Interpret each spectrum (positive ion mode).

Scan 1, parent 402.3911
- vs (> 50 %): 57.069 [C4H9+], 70.065 [C4H8N+], 88.076 [C4H10NO+]
- s (15–50 %): 102.091 [C5H12NO+], 340.359 [C22H46NO+ (loss of C2H6O2)]
- m (4–15 %): 55.054 [C4H7+], 58.064 [C3H8N+], 58.072, 71.085 [C5H11+], 72.078
ID: Tentatively 2-[2-(2-hydroxyethoxy)ethyl-octadecylamino]ethanol, CCCCCCCCCCCCCCCCCCN(CCO)CCOCCO or a related isomer (C24H51NO3, [M+H]+). Class: Organonitrogen compounds. (p = 0.60). Retention time: 2.9 min.
Possible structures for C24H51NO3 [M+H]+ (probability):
  2-[2-(2-hydroxyethoxy)ethyl-octadecylamino]ethanol, CCCCCCCCCCCCCCCCCCN(CCO)CCOCCO (60%)
  none of these (40%)

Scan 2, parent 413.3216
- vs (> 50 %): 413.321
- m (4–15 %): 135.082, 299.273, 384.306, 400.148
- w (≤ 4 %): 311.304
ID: Ion formula C24H45O5+; adduct and structure open. This scan alone may not settle the call. Retention time: 2.9 min.

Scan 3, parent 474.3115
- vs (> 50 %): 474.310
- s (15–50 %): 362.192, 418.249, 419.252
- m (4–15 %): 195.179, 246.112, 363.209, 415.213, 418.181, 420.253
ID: Tentative composition C28H45NO3P+. This scan alone may not settle the call. Retention time: 3.0 min.

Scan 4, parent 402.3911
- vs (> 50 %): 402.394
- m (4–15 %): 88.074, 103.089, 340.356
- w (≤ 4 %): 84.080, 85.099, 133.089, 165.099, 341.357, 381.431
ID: Ion formula C24H52NO3+; adduct and structure open. This scan alone may not settle the call. Retention time: 2.9 min.

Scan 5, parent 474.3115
- vs (> 50 %): 362.188 [C20H29NO3P+ (loss of C8H16)], 418.249 [C24H37NO3P+ (loss of C4H8)]
- s (15–50 %): 111.079, 307.127, 363.200, 419.256, 474.309 [C28H45NO3P+ (precursor)]
- m (4–15 %): 117.055, 418.337, 452.427
ID: Tentative composition C28H45NO3P+. (p = 0.53). Retention time: 3.0 min.
Possible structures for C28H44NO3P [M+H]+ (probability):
  CC(C)(C)c1ccc(OP(N)(=O)Oc2ccc(C(C)(C)C)cc2C(C)(C)C)c(C(C)(C)C)c1 (in silico) (13%)
  none of these (87%)

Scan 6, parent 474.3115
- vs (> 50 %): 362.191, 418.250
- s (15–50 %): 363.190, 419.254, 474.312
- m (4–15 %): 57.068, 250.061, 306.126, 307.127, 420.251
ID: Tentative composition C28H45NO3P+. Retention time: 2.9 min.

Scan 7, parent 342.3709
- vs (> 50 %): 57.071 [C4H9+], 62.059 [C2H8NO+]
- s (15–50 %): 58.066 [C3H8N+], 71.085 [C5H11+], 174.192
- m (4–15 %): 55.051, 171.026, 212.232, 231.250, 287.308
ID: Ion C22H48NO+, likely [M+H]+ of C22H47NO; structure open. Class: Organonitrogen compounds. This scan alone may not settle the call. (p = 0.90). Retention time: 3.0 min.
Possible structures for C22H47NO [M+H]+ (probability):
  CCCCCCCCCCCCN(CCO)CCCCCCCC (in silico) (10%)
  none of these (90%)

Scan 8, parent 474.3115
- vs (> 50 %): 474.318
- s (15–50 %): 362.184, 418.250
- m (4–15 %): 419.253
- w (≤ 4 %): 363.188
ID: Losses from the precursor: C4H8 to 418.250. Candidate ion formulas, none certain: C28H45NO3P+ 0.11. Retention time: 2.9 min.

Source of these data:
Sample origin: Antarctic bacteria
Mass spectrometer: Agilent QTOF
Study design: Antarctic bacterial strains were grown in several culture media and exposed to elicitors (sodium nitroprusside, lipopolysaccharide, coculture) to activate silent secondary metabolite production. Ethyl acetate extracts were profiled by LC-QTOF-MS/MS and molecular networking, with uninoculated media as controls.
Treatment: sodium nitroprusside (SNP)
Medium: M1
Data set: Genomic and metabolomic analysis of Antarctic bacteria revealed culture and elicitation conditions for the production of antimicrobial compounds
